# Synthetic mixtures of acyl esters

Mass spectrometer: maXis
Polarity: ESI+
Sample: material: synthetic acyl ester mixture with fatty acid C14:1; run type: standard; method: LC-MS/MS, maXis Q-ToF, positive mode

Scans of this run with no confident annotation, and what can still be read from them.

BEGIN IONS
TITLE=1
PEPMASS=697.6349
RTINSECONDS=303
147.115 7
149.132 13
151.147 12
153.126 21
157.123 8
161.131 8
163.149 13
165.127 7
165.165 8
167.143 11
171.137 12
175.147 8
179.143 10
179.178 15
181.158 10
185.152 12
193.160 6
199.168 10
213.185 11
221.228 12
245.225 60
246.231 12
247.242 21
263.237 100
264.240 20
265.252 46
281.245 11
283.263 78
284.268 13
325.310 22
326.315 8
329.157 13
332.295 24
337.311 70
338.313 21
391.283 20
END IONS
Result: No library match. No confident formula. By mass alone: 167.143 C11H19O+, 165.127 C11H17O+, 149.132 C11H17+.

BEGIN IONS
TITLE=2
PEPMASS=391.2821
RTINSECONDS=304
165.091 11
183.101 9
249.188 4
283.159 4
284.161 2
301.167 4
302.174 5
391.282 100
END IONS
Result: C22H40NaO4+; most likely C22H40O4 as [M+Na]+. No structure assigned. Likely class: Fatty Acyls. Another ion of the same compound would help confirm this.
Annotated peaks: 165.091: C10H13O2+; 183.101: C10H15O3+; 391.282: C22H40NaO4+ precursor

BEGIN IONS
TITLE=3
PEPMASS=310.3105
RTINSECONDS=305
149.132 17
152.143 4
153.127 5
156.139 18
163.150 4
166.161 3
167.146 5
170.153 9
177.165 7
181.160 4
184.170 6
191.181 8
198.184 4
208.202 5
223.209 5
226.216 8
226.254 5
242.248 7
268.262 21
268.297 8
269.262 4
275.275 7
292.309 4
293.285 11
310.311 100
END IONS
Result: C20H40NO+; most likely C20H39NO as [M+H]+. No structure assigned.

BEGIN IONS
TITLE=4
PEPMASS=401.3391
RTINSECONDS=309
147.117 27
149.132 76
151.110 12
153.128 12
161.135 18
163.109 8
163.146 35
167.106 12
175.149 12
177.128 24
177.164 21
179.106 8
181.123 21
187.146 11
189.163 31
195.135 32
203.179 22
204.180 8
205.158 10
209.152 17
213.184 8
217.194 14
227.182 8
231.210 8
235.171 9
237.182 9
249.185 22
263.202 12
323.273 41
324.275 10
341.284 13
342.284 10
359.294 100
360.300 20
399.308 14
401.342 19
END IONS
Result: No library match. No confident formula. By mass alone: 147.117 C11H15+.

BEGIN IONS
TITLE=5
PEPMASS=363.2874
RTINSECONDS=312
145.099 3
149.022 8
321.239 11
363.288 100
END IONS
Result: Ion formula probably C21H40NaO3+.
Annotated peaks: 321.239: C18H34NaO3+; 363.288: C21H40NaO3+ precursor

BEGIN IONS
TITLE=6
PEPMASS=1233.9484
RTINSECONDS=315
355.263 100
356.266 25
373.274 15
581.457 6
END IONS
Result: Likely CCCCC=CCCCCCCCC(=O)OC1CCC2(C)C(C1)CC(O)C1C2CC(O)C2(C)C(C(C)CCC(=O)O)CCC12 or a close isomer (C38H64O6, [2M+H]+). Likely class: Steroids and steroid derivatives. Another ion of the same compound would help confirm this.
Annotated peaks: 355.263: C24H35O2+; 373.274: C24H37O3+

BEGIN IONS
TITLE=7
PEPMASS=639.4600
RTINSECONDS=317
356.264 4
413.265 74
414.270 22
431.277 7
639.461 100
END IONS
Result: Likely CCCCC=CCCCCCCCC(=O)OC1CCC2(C)C(C1)CC(O)C1C2CC(O)C2(C)C(C(C)CCC(=O)O)CCC12 or a close isomer (C38H64O6, [M+Na]+). Likely class: Steroids and steroid derivatives. Another ion of the same compound would help confirm this.
Annotated peaks: 413.265: C24H38NaO4+; 639.461: C38H64NaO6+ precursor

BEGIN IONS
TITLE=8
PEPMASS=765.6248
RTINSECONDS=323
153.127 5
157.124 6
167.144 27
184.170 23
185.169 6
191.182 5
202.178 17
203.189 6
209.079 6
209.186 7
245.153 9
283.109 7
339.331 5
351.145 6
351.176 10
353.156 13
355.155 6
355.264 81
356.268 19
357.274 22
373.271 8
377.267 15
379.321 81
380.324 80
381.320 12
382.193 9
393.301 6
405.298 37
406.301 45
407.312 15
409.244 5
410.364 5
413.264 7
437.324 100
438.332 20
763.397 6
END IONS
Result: Ion formula probably C46H85O8+.

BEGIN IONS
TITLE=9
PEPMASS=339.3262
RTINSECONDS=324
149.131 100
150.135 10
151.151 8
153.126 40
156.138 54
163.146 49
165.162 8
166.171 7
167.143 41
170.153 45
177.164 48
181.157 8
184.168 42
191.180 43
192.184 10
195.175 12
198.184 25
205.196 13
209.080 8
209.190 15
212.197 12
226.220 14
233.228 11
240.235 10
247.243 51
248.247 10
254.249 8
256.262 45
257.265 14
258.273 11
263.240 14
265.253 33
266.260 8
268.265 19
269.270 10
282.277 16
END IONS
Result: The ion is C22H43O2+. A better scan would help confirm this.

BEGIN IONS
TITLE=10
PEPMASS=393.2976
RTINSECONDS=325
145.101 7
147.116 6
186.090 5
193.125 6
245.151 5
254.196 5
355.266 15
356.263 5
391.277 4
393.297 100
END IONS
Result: The ion is C22H42NaO4+. Another ion of the same compound would help confirm this.

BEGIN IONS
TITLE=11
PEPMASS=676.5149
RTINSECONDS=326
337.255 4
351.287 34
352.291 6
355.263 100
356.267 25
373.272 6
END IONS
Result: Ion formula probably C40H70NO7+. Another ion of the same compound would help confirm this.
Annotated peaks: 355.263: C24H35O2+; 373.272: C24H37O3+

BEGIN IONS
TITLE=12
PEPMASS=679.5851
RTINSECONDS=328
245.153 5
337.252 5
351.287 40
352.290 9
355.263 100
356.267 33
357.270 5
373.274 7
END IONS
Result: Ion formula probably C40H80NaO6+. A better scan would help confirm this.

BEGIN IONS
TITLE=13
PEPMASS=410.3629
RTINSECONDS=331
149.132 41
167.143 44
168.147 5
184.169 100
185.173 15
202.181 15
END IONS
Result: Ion formula probably C25H48NO3+. Likely class: Fatty Acyls.
Annotated peaks: 149.132: C11H17+; 167.143: C11H19O+; 184.169: C11H22NO+

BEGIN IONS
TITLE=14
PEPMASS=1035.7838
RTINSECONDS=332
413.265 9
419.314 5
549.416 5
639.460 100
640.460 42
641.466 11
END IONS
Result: Ion formula probably C62H108NaO10+. Another ion of the same compound would help confirm this.
Annotated peaks: 413.265: C24H38NaO4+; 419.314: C26H43O4+

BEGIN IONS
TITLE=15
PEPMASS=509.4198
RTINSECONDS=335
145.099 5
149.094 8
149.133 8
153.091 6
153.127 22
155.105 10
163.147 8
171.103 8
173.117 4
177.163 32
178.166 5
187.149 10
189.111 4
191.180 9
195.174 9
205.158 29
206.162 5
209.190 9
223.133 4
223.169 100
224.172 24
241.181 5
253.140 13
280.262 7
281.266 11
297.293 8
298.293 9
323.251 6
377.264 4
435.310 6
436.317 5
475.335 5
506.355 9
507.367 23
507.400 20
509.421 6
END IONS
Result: Ion formula probably C31H57O5+.
Annotated peaks: 149.133: C11H17+; 153.091: C9H13O2+; 153.127: C10H17O+; 163.147: C12H19+; 173.117: C9H17O3+; 177.163: C13H21+; 189.111: C9H17O4+; 195.174: C13H23O+; 205.158: C14H21O+; 209.190: C14H25O+; 223.133: C13H19O3+; 223.169: C14H23O2+; 509.421: C31H57O5+ precursor
